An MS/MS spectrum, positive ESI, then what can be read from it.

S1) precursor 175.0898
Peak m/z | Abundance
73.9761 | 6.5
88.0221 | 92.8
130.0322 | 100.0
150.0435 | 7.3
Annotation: Tentatively N,N-dimethylmorpholine-4-carbothioamide, CN(C)C(=S)N1CCOCC1 (C7H14N2OS, [M+H]+). This scan alone may not settle the call. Observed at 21.7 min. Energy setting: 35.
Candidates for C7H14N2OS [M+H]+, with the chance of each: N,N-dimethylmorpholine-4-carbothioamide, CN(C)C(=S)N1CCOCC1 55%; not listed 45%
Fragment ions: 88.0221 C3H6NS+ (C4H9NO lost); 130.0322 C5H8NOS+ (C2H7N lost)

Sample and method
Organism or sample type: Mus musculus
MS platform: Thermo Q Exactive Orbitrap
Study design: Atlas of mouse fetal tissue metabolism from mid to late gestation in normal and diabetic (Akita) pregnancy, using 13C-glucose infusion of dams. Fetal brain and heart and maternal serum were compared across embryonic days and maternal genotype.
Health: normal pregnancy (euglycemic)
Treatment: 13C-glucose infusion of dam for 3 hours
Genotype: wild type dam
Time: embryonic day 18
Material: fetal brain
Study: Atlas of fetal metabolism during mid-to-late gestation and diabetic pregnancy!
